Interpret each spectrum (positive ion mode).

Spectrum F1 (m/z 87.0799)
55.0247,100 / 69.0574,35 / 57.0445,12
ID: Ion formula C5H11O+; adduct and structure open. This scan alone may not settle the call. Much of the strong signal is not assigned to this ion. It comes off at 829 s.

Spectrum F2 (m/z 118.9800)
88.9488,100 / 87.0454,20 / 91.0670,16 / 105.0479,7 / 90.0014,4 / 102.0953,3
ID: Reads as inorganic or metal-containing ion. This scan alone may not settle the call. (p = 0.78). It comes off at 829 s.

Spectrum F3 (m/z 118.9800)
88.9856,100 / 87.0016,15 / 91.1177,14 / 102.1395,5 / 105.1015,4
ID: Reads as inorganic or metal-containing ion. This scan alone may not settle the call. (p = 0.78). It comes off at 830 s.

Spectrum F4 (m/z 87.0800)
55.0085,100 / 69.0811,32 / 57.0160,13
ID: Best ion formula, uncertain: C5H11O+. This scan alone may not settle the call. Much of the strong signal is not assigned to this ion. It comes off at 831 s.

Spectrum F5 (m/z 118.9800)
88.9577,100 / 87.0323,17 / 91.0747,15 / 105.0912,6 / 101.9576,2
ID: Reads as inorganic or metal-containing ion. This scan alone may not settle the call. (p = 0.78). It comes off at 831 s.

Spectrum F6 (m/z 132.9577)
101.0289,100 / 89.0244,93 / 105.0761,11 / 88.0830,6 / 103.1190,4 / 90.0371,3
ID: Reads as inorganic or metal-containing ion. This scan alone may not settle the call. (p = 0.78). It comes off at 831 s.

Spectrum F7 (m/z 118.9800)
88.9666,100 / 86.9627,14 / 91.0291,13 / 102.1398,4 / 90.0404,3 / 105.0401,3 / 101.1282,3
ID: Reads as inorganic or metal-containing ion. This scan alone may not settle the call. (p = 0.78). It comes off at 832 s.

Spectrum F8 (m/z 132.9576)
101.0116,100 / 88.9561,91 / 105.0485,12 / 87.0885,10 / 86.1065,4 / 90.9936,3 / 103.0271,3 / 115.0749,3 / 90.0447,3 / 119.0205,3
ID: Reads as inorganic or metal-containing ion. This scan alone may not settle the call. (p = 0.76). It comes off at 832 s.

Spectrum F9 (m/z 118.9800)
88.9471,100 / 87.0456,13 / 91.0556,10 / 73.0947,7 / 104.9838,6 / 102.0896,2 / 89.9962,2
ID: Reads as inorganic or metal-containing ion. This scan alone may not settle the call. (p = 0.78). It comes off at 833 s.

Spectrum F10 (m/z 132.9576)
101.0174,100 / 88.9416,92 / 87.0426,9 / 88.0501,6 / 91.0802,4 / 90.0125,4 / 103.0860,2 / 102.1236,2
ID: Reads as inorganic or metal-containing ion. This scan alone may not settle the call. (p = 0.72). It comes off at 833 s.

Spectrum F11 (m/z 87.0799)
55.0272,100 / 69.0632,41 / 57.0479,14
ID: Best ion formula, uncertain: C5H11O+. This scan alone may not settle the call. Much of the strong signal is not assigned to this ion. It comes off at 834 s.

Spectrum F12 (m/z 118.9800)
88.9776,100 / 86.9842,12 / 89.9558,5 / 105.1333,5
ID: Reads as inorganic or metal-containing ion. (p = 0.65). It comes off at 834 s.

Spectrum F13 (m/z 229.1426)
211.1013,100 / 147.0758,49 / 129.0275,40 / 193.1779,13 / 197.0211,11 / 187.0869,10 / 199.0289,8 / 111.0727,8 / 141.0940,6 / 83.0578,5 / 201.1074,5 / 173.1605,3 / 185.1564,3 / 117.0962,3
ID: Best ion formula, uncertain: C12H21O4+. This scan alone may not settle the call. Much of the strong signal is not assigned to this ion. It comes off at 834 s.

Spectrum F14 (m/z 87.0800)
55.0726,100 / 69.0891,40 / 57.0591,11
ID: Ion formula C5H11O+; adduct and structure open. This scan alone may not settle the call. Much of the strong signal is not assigned to this ion. It comes off at 835 s.

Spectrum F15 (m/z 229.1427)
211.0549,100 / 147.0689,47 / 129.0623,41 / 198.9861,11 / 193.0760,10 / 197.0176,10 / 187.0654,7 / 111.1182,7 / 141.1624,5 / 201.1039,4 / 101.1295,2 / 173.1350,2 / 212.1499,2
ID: Best ion formula, uncertain: C12H21O4+. This scan alone may not settle the call. Much of the strong signal is not assigned to this ion. It comes off at 835 s.

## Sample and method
Sample origin: Homo sapiens
MS platform: LTQ Orbitrap Velos (Thermo Scientific)
Sample: material: maternal plasma
Title: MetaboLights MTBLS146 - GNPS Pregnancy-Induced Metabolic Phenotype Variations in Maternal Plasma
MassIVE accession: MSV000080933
